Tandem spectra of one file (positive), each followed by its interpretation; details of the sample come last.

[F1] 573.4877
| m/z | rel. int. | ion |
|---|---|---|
| 81.0700 | 394 | C6H9+ |
| 83.0856 | 223 | C6H11+ |
| 85.1012 | 202 | C6H13+ |
| 93.0699 | 166 | C7H9+ |
| 95.0855 | 475 | C7H11+ |
| 109.1012 | 270 | C8H13+ |
| 239.2369 | 270 | C16H31O+ |
| 313.2729 | 999 | C19H37O3+ |
| 314.2765 | 184 |  |
| 573.4880 | 240 | C37H65O4+ precursor |
ID: Best ion formula, uncertain: C37H65O4+. RT 5.1 min.

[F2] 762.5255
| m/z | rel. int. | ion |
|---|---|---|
| 81.0700 | 351 | C6H9+ |
| 83.0856 | 155 | C6H11+ |
| 93.0699 | 191 | C7H9+ |
| 95.0855 | 378 | C7H11+ |
| 109.1012 | 206 | C8H13+ |
| 120.9661 | 161 |  |
| 184.0733 | 143 |  |
| 573.4874 | 999 |  |
| 574.4909 | 505 |  |
| 575.5018 | 458 |  |
ID: Best ion formula, uncertain: C38H78NNaO10P+. Another ion of the same compound would help confirm this. Estimated probability 0.78. RT 5.5 min.

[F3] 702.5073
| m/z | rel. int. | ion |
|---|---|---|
| 79.0544 | 125 | C6H7+ |
| 81.0700 | 256 | C6H9+ |
| 83.0857 | 123 | C6H11+ |
| 93.0699 | 178 | C7H9+ |
| 95.0855 | 307 | C7H11+ |
| 109.1012 | 175 | C8H13+ |
| 121.1012 | 121 | C9H13+ |
| 169.0260 | 131 | C4H10O5P+ |
| 573.4876 | 999 | C37H65O4+ |
| 574.4911 | 537 |  |
ID: Best ion formula, uncertain: C38H73NO8P+. Estimated probability 0.68. RT 5.8 min.

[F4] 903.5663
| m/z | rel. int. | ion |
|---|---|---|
| 503.2434 | 595 |  |
| 504.2473 | 290 |  |
| 521.2553 | 320 |  |
| 537.2493 | 749 | C32H33N4O4+ |
| 538.2559 | 999 |  |
| 539.2598 | 291 |  |
| 565.2440 | 698 | C33H33N4O5+ |
| 566.2480 | 336 |  |
| 625.2650 | 768 | C35H37N4O7+ |
| 626.2688 | 324 |  |
ID: Best ion formula, uncertain: C55H75N4O7+. This scan alone may not settle the call. Estimated probability 0.77. RT 5.8 min.
Structure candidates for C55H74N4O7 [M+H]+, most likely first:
C=Cc1c(C)c2cc3nc(c4c5nc(cc6[nH]c(cc1[nH]2)c(C)c6CC)C(C)=C5C(=O)OC4(O)C(=O)OC)C(CCC(=O)OCC=C(C)CCCC(C)CCCC(C)CCCC(C)C)C3C (0.10)
other (0.90)

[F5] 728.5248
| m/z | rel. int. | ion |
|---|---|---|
| 79.0544 | 127 | C6H7+ |
| 81.0700 | 533 | C6H9+ |
| 93.0699 | 187 | C7H9+ |
| 95.0855 | 469 | C7H11+ |
| 109.1012 | 246 | C8H13+ |
| 121.1011 | 125 | C9H13+ |
| 169.0260 | 127 | C4H10O5P+ |
| 184.0733 | 290 | C5H15NO4P+ |
| 599.5028 | 999 | C39H67O4+ |
| 600.5065 | 508 |  |
ID: Best ion formula, uncertain: C40H75NO8P+. Estimated probability 0.85. RT 5.5 min.

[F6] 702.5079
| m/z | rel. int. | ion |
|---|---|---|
| 79.0544 | 144 | C6H7+ |
| 81.0700 | 332 | C6H9+ |
| 93.0699 | 222 | C7H9+ |
| 95.0855 | 376 | C7H11+ |
| 107.0855 | 167 | C8H11+ |
| 109.1012 | 184 | C8H13+ |
| 121.1011 | 171 | C9H13+ |
| 184.0732 | 259 | C5H15NO4P+ |
| 573.4875 | 999 | C37H65O4+ |
| 574.4911 | 573 |  |
ID: Best ion formula, uncertain: C38H73NO8P+. Estimated probability 0.68. RT 5.6 min.

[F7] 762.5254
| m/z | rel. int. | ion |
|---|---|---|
| 79.0544 | 110 | C6H7+ |
| 81.0701 | 250 | C6H9+ |
| 83.0857 | 110 | C6H11+ |
| 93.0699 | 147 | C7H9+ |
| 95.0856 | 288 | C7H11+ |
| 109.1013 | 152 | C8H13+ |
| 120.9662 | 110 |  |
| 573.4879 | 999 |  |
| 574.4915 | 470 |  |
| 575.5017 | 322 |  |
ID: Best ion formula, uncertain: C38H78NNaO10P+. Another ion of the same compound would help confirm this. Estimated probability 0.87. RT 5.3 min.

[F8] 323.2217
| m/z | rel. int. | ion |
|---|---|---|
| 81.0700 | 392 | C6H9+ |
| 91.0542 | 231 | C7H7+ |
| 93.0698 | 288 | C7H9+ |
| 105.0698 | 228 | C8H9+ |
| 107.0854 | 345 | C8H11+ |
| 109.1011 | 391 | C8H13+ |
| 133.1010 | 999 | C10H13+ |
| 151.1116 | 865 | C10H15O+ |
| 273.1843 | 258 | C18H25O2+ |
| 291.1947 | 370 | C18H27O3+ |
ID: Tentatively the lipid FA 18:4;O2 methyl ester (C19H30O4, [M+H]+). Estimated probability 0.51. RT 5.4 min.

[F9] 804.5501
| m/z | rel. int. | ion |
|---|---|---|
| 81.0700 | 162 | C6H9+ |
| 86.0965 | 463 | C5H12N+ |
| 95.0855 | 117 | C7H11+ |
| 146.9818 | 999 | C2H5NaO4P+ |
| 184.0733 | 479 |  |
| 621.4854 | 375 |  |
| 622.4884 | 207 |  |
| 745.4777 | 215 | C41H71NaO8P+ |
| 746.4804 | 111 | C41H72NaO8P+• |
| 804.5521 | 191 | C44H80NNaO8P+ precursor |
ID: Ion C44H80NNaO8P+, likely [M+Na]+ of C44H80NO8P; structure open. Likely class: Glycerophospholipids. Estimated probability 0.72. RT 5.6 min.

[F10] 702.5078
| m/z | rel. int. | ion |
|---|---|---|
| 79.0544 | 132 | C6H7+ |
| 81.0700 | 268 | C6H9+ |
| 93.0699 | 200 | C7H9+ |
| 95.0855 | 328 | C7H11+ |
| 107.0856 | 132 | C8H11+ |
| 109.1012 | 182 | C8H13+ |
| 121.1012 | 150 | C9H13+ |
| 169.0260 | 143 | C4H10O5P+ |
| 573.4878 | 999 | C37H65O4+ |
| 574.4908 | 487 |  |
ID: Best ion formula, uncertain: C38H73NO8P+. Estimated probability 0.68. RT 5.7 min.
Structure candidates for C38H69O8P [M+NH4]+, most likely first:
CCC=CCC=CCC=CCCCCCCCC(=O)OC(COC(=O)CCCCCCCCCCCCCCC)COP(=O)(O)OC (0.13)
other (0.87)

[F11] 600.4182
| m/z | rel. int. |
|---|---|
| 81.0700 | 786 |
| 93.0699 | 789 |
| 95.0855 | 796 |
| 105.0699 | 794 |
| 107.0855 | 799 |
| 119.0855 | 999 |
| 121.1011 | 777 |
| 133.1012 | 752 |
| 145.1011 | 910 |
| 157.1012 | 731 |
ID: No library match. No formula scored well. Fragments with one fitting formula: 157.1012 C12H13+, 145.1011 C11H13+, 133.1012 C10H13+, 121.1011 C9H13+, 119.0855 C9H11+, 107.0855 C8H11+, 105.0699 C8H9+, 95.0855 C7H11+, 93.0699 C7H9+, 81.0700 C6H9+. RT 5.7 min.

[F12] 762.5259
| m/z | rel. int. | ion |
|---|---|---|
| 79.0543 | 106 | C6H7+ |
| 81.0700 | 254 | C6H9+ |
| 83.0856 | 116 | C6H11+ |
| 93.0699 | 166 | C7H9+ |
| 95.0855 | 295 | C7H11+ |
| 109.1012 | 157 | C8H13+ |
| 121.1011 | 122 | C9H13+ |
| 573.4875 | 999 |  |
| 574.4907 | 485 |  |
| 575.5013 | 327 |  |
ID: Best ion formula, uncertain: C38H78NNaO10P+. Another ion of the same compound would help confirm this. Estimated probability 0.80. RT 5.2 min.

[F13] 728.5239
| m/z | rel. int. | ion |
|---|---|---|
| 81.0700 | 475 | C6H9+ |
| 93.0699 | 178 | C7H9+ |
| 95.0855 | 417 | C7H11+ |
| 105.0699 | 152 | C8H9+ |
| 107.0855 | 122 | C8H11+ |
| 109.1012 | 210 | C8H13+ |
| 121.1011 | 118 | C9H13+ |
| 169.0260 | 123 | C4H10O5P+ |
| 599.5028 | 999 | C39H67O4+ |
| 600.5064 | 511 |  |
ID: [M+NH4]+ of C40H71O8P; probably CCCCCC=CCC=CCCCCCCCC(=O)OCC(COP(=O)(O)OC)OC(=O)CCCCCCCC=CCC=CCCCCC or a near isomer. Estimated probability 0.72. RT 5.7 min.
Structure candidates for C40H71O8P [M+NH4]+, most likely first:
CCCCCC=CCC=CCCCCCCCC(=O)OCC(COP(=O)(O)OC)OC(=O)CCCCCCCC=CCC=CCCCCC (0.72)
CCC=CCC=CCC=CCCCCCCCCCC(=O)OC(COC(=O)CCCCCCCC=CCCCCCC)COP(=O)(O)OC (0.03)
other (0.25)

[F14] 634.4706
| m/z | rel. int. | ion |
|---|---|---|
| 81.0700 | 504 | C6H9+ |
| 93.0699 | 324 | C7H9+ |
| 95.0855 | 326 | C7H11+ |
| 105.0699 | 312 | C8H9+ |
| 107.0855 | 356 | C8H11+ |
| 119.0856 | 341 | C9H11+ |
| 133.1011 | 362 | C10H13+ |
| 145.1012 | 278 | C11H13+ |
| 147.1168 | 302 | C11H15+ |
| 275.2000 | 999 | C18H27O2+ |
ID: Best ion formula, uncertain: C37H64NO7+. Estimated probability 0.60. RT 5.7 min.

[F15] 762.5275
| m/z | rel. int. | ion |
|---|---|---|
| 79.0544 | 109 | C6H7+ |
| 81.0700 | 249 | C6H9+ |
| 83.0856 | 110 | C6H11+ |
| 93.0699 | 182 | C7H9+ |
| 95.0855 | 287 | C7H11+ |
| 107.0855 | 110 | C8H11+ |
| 109.1011 | 145 | C8H13+ |
| 573.4877 | 999 |  |
| 574.4907 | 522 |  |
| 575.5018 | 288 |  |
ID: Best ion formula, uncertain: C38H78NNaO10P+. Another ion of the same compound would help confirm this. Estimated probability 0.80. RT 4.9 min.

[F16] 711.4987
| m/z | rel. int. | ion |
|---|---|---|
| 79.0544 | 174 | C6H7+ |
| 81.0701 | 597 | C6H9+ |
| 93.0699 | 258 | C7H9+ |
| 95.0856 | 640 | C7H11+ |
| 107.0856 | 191 | C8H11+ |
| 109.1012 | 300 | C8H13+ |
| 121.1013 | 204 | C9H13+ |
| 598.4908 | 188 |  |
| 599.5032 | 999 | C39H67O4+ |
| 600.5070 | 506 |  |
ID: [M+H]+ of C40H71O8P; a weak lead is CCCCCC=CCC=CCCCCCCCC(=O)OCC(COP(=O)(O)OC)OC(=O)CCCCCCCC=CCC=CCCCCC or something close to it. Likely class: Glycerophospholipids. Estimated probability 0.55. RT 5.3 min.
Structure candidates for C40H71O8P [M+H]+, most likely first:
CCCCCC=CCC=CCCCCCCCC(=O)OCC(COP(=O)(O)OC)OC(=O)CCCCCCCC=CCC=CCCCCC (0.55)
other (0.45)

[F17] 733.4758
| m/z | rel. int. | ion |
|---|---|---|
| 81.0700 | 227 | C6H9+ |
| 93.0699 | 87 | C7H9+ |
| 95.0855 | 203 | C7H11+ |
| 109.1012 | 71 | C8H13+ |
| 134.9817 | 999 | CH5NaO4P+ |
| 599.5037 | 117 |  |
| 620.4745 | 81 |  |
| 621.4847 | 750 |  |
| 622.4890 | 369 |  |
| 733.4770 | 227 | C40H71NaO8P+ precursor |
ID: [M+Na]+ of C40H71O8P; a weak lead is CCCCCC=CCC=CCCCCCCCC(=O)OCC(COP(=O)(O)OC)OC(=O)CCCCCCCC=CCC=CCCCCC or something close to it. This scan alone may not settle the call. Estimated probability 0.58. RT 5.7 min.
Structure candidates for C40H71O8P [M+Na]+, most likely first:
CCCCCC=CCC=CCCCCCCCC(=O)OCC(COP(=O)(O)OC)OC(=O)CCCCCCCC=CCC=CCCCCC (0.58)
CCC=CCC=CCC=CCCCCCCCCCC(=O)OC(COC(=O)CCCCCCCC=CCCCCCC)COP(=O)(O)OC (0.03)
other (0.39)

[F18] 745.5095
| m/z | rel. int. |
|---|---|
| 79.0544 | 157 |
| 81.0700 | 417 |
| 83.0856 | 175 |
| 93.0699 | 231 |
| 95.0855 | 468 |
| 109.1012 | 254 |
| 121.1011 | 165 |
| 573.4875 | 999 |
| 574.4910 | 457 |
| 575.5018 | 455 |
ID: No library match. No formula scored well. Fragments with one fitting formula: 121.1011 C9H13+, 109.1012 C8H13+, 95.0855 C7H11+, 93.0699 C7H9+, 83.0856 C6H11+, 81.0700 C6H9+, 79.0544 C6H7+. RT 5.4 min.

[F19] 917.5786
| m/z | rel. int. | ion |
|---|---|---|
| 479.2442 | 73 |  |
| 537.2491 | 65 | C32H33N4O4+ |
| 551.2650 | 999 | C33H35N4O4+ |
| 552.2697 | 591 | C30H38N3O7+ |
| 553.2745 | 125 |  |
| 579.2609 | 47 | C34H35N4O5+ |
| 621.2714 | 59 | C36H37N4O6+ |
| 639.2816 | 206 | C36H39N4O7+ |
| 640.2850 | 83 |  |
| 917.5783 | 93 | C56H77N4O7+ precursor |
ID: Best ion formula, uncertain: C56H77N4O7+. Estimated probability 0.68. RT 5.6 min.
Structure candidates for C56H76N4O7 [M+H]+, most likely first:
C=Cc1c(C)c2cc3nc(c4c5nc(cc6[nH]c(cc1[nH]2)c(C)c6CC)C(C)=C5C(=O)OC4(OC)C(=O)OC)C(CCC(=O)OCC=C(C)CCCC(C)CCCC(C)CCCC(C)C)C3C (0.17)
C=Cc1c2[nH]c(c1C)C=C1N=C(C(=C(O)C(=O)OC)C3=NC(=CC4=NC(=C2)C(C)=C4CC)C(C)=C3C(=O)OC)C(CCC(=O)OCC=C(C)CCCC(C)CCCC(C)CCCC(C)C)C1C (0.06)
other (0.77)

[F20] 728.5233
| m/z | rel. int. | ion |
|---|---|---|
| 79.0544 | 124 | C6H7+ |
| 81.0700 | 506 | C6H9+ |
| 93.0699 | 174 | C7H9+ |
| 95.0855 | 423 | C7H11+ |
| 107.0855 | 123 | C8H11+ |
| 109.1011 | 215 | C8H13+ |
| 123.1167 | 116 | C9H15+ |
| 169.0259 | 133 | C4H10O5P+ |
| 599.5027 | 999 | C39H67O4+ |
| 600.5063 | 515 |  |
ID: [M+NH4]+ of C40H71O8P; probably CCCCCC=CCC=CCCCCCCCC(=O)OCC(COP(=O)(O)OC)OC(=O)CCCCCCCC=CCC=CCCCCC or a near isomer. Estimated probability 0.72. RT 5.6 min.
Structure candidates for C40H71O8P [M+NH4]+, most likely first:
CCCCCC=CCC=CCCCCCCCC(=O)OCC(COP(=O)(O)OC)OC(=O)CCCCCCCC=CCC=CCCCCC (0.72)
CCC=CCC=CCC=CCCCCCCCCCC(=O)OC(COC(=O)CCCCCCCC=CCCCCCC)COP(=O)(O)OC (0.03)
other (0.25)

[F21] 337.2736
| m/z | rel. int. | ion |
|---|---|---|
| 79.0544 | 118 | C6H7+ |
| 81.0701 | 542 | C6H9+ |
| 83.0857 | 223 | C6H11+ |
| 93.0700 | 163 | C7H9+ |
| 95.0856 | 556 | C7H11+ |
| 97.1013 | 155 | C7H13+ |
| 107.0856 | 133 | C8H11+ |
| 109.1013 | 275 | C8H13+ |
| 121.1012 | 123 | C9H13+ |
| 337.2736 | 999 | C21H37O3+ precursor |
ID: Tentatively the lipid MG 18:2 (C21H38O4, [M+H-H2O]+). Estimated probability 0.58. RT 5.3 min.

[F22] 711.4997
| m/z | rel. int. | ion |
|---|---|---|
| 79.0544 | 248 | C6H7+ |
| 81.0700 | 721 | C6H9+ |
| 93.0699 | 285 | C7H9+ |
| 95.0855 | 650 | C7H11+ |
| 107.0855 | 228 | C8H11+ |
| 109.1012 | 331 | C8H13+ |
| 121.1011 | 225 | C9H13+ |
| 597.4871 | 318 |  |
| 599.5029 | 999 | C39H67O4+ |
| 600.5062 | 514 |  |
ID: [M+H]+ of C40H71O8P; a weak lead is CCCCCC=CCC=CCCCCCCCC(=O)OCC(COP(=O)(O)OC)OC(=O)CCCCCCCC=CCC=CCCCCC or something close to it. Estimated probability 0.55. RT 5.7 min.
Structure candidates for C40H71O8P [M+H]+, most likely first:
CCCCCC=CCC=CCCCCCCCC(=O)OCC(COP(=O)(O)OC)OC(=O)CCCCCCCC=CCC=CCCCCC (0.55)
other (0.45)

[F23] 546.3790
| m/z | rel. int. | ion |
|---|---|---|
| 81.0700 | 268 | C6H9+ |
| 95.0856 | 156 | C7H11+ |
| 107.0855 | 165 | C8H11+ |
| 136.0757 | 327 | C8H10NO+ |
| 138.0550 | 207 | C7H8NO2+ |
| 140.0705 | 249 | C7H10NO2+ |
| 150.1276 | 212 | C10H16N+ |
| 167.0942 | 395 | C9H13NO2+• |
| 236.1644 | 999 | C14H22NO2+ |
| 237.1682 | 175 |  |
ID: Best ion formula, uncertain: C32H52NO6+. This scan alone may not settle the call. Estimated probability 0.76. RT 5.6 min.

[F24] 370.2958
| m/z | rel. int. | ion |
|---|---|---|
| 81.0701 | 554 | C6H9+ |
| 97.1012 | 557 | C7H13+ |
| 107.0855 | 372 | C8H11+ |
| 123.0805 | 388 | C8H11O+ |
| 125.0962 | 825 | C8H13O+ |
| 137.0962 | 535 | C9H13O+ |
| 203.1277 | 684 | C10H19O4+ |
| 273.1843 | 526 |  |
| 291.1951 | 999 |  |
| 305.2104 | 525 |  |
ID: Best ion formula, uncertain: C21H40NO4+. Estimated probability 0.61. RT 5.2 min.
Structure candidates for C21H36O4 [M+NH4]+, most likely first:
10-O-but-3-yn-2-yl 1-O-heptyl decanedioate, C#CC(C)OC(=O)CCCCCCCCC(=O)OCCCCCCC (0.10)
other (0.90)

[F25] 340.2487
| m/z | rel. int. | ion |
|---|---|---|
| 81.0701 | 72 | C6H9+ |
| 93.0699 | 62 | C7H9+ |
| 97.1012 | 130 | C7H13+ |
| 107.0855 | 80 | C8H11+ |
| 125.0961 | 141 | C8H13O+ |
| 223.1330 | 82 | C13H19O3+ |
| 273.1845 | 67 | C18H25O2+ |
| 291.1950 | 999 | C18H27O3+ |
| 292.1983 | 252 |  |
| 305.2104 | 90 | C19H29O3+ |
ID: Tentatively the lipid FA 18:4;O2 methyl ester (C19H30O4, [M+NH4]+). Estimated probability 0.56. RT 5.3 min.

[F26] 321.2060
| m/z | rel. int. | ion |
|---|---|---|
| 81.0701 | 124 | C6H9+ |
| 93.0699 | 123 | C7H9+ |
| 97.1012 | 160 | C7H13+ |
| 107.0856 | 122 | C8H11+ |
| 125.0961 | 192 | C8H13O+ |
| 135.0805 | 165 | C9H11O+ |
| 223.1330 | 115 | C13H19O3+ |
| 289.1794 | 182 | C18H25O3+ |
| 291.1950 | 999 | C18H27O3+ |
| 305.2105 | 157 |  |
ID: Tentatively the lipid FA 18:5;O2 methyl ester (C19H28O4, [M+H]+). Estimated probability 0.75. RT 5.3 min.

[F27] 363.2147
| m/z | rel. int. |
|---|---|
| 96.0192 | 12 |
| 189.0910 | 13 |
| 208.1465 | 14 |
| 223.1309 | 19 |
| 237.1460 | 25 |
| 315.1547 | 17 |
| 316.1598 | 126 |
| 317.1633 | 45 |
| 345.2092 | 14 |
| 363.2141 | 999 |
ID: Best ion formula, uncertain: C19H32NaO5+. This scan alone may not settle the call. RT 5.1 min.

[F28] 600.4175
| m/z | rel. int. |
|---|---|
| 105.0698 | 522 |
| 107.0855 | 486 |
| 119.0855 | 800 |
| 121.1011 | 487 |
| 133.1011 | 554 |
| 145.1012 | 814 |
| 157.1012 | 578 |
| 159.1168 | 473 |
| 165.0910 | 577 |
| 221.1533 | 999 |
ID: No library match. No formula scored well. Fragments with one fitting formula: 159.1168 C12H15+, 157.1012 C12H13+, 145.1012 C11H13+, 133.1011 C10H13+, 121.1011 C9H13+, 119.0855 C9H11+, 107.0855 C8H11+, 105.0698 C8H9+. RT 5.8 min.

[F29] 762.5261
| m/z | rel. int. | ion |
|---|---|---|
| 79.0544 | 101 | C6H7+ |
| 81.0700 | 219 | C6H9+ |
| 83.0856 | 104 | C6H11+ |
| 93.0699 | 143 | C7H9+ |
| 95.0855 | 277 | C7H11+ |
| 109.1012 | 142 | C8H13+ |
| 121.1011 | 107 | C9H13+ |
| 573.4875 | 999 |  |
| 574.4910 | 470 |  |
| 575.5013 | 302 |  |
ID: Best ion formula, uncertain: C38H78NNaO10P+. Another ion of the same compound would help confirm this. Estimated probability 0.83. RT 5.1 min.

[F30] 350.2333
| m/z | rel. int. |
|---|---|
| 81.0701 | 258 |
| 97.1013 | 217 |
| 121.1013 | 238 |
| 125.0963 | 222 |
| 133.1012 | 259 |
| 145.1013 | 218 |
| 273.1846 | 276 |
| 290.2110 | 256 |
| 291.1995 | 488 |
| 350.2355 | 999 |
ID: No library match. No formula scored well. Losses from the precursor: C2H4O2 to 290.2110. Fragments with one fitting formula: 145.1013 C11H13+, 133.1012 C10H13+, 121.1013 C9H13+, 97.1013 C7H13+, 81.0701 C6H9+. RT 5.0 min.

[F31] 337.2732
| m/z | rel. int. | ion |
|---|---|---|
| 79.0544 | 173 | C6H7+ |
| 81.0700 | 666 | C6H9+ |
| 83.0856 | 284 | C6H11+ |
| 93.0699 | 204 | C7H9+ |
| 95.0855 | 611 | C7H11+ |
| 97.1012 | 240 | C7H13+ |
| 107.0855 | 206 | C8H11+ |
| 109.1012 | 326 | C8H13+ |
| 121.1011 | 189 | C9H13+ |
| 337.2730 | 999 | C21H37O3+ precursor |
ID: Tentatively the lipid MG 18:2 (C21H38O4, [M+H-H2O]+). Estimated probability 0.57. RT 5.2 min.

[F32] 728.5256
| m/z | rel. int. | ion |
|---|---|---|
| 81.0701 | 443 | C6H9+ |
| 93.0700 | 174 | C7H9+ |
| 95.0856 | 407 | C7H11+ |
| 109.1012 | 212 | C8H13+ |
| 121.1012 | 126 | C9H13+ |
| 169.0260 | 115 | C4H10O5P+ |
| 184.0734 | 348 | C5H15NO4P+ |
| 598.4921 | 131 | C35H69NO4P+ |
| 599.5031 | 999 | C39H67O4+ |
| 600.5068 | 499 |  |
ID: Best ion formula, uncertain: C40H75NO8P+. Estimated probability 0.85. RT 5.3 min.

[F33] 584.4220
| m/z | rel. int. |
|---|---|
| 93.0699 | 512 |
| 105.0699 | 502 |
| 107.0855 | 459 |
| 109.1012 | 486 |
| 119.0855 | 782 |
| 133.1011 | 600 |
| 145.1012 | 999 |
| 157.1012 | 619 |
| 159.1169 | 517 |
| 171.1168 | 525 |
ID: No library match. No formula scored well. Fragments with one fitting formula: 171.1168 C13H15+, 159.1169 C12H15+, 157.1012 C12H13+, 145.1012 C11H13+, 133.1011 C10H13+, 119.0855 C9H11+, 109.1012 C8H13+, 107.0855 C8H11+, 105.0699 C8H9+, 93.0699 C7H9+. RT 5.8 min.

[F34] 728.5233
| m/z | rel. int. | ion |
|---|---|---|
| 79.0544 | 139 | C6H7+ |
| 81.0700 | 542 | C6H9+ |
| 93.0699 | 187 | C7H9+ |
| 95.0855 | 473 | C7H11+ |
| 107.0855 | 128 | C8H11+ |
| 109.1012 | 229 | C8H13+ |
| 121.1012 | 144 | C9H13+ |
| 184.0732 | 295 | C5H15NO4P+ |
| 599.5026 | 999 | C39H67O4+ |
| 600.5060 | 493 |  |
ID: Best ion formula, uncertain: C40H75NO8P+. Estimated probability 0.85. RT 5.4 min.

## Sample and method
Organism: Zea mays with Bacillus subtilis
MS platform: Q-Exactive
Preparation in this study: Plant tissue dissected and extracted with methanol; untargeted LC-MS/MS on a Q-Exactive.
Study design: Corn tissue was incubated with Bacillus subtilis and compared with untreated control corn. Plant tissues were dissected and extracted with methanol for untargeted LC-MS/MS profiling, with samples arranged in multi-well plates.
Treatment: Bacillus subtilis inoculation
Extract: methanol
Material: corn plant tissue
Title: Corn-Bacillus Interaction V
MassIVE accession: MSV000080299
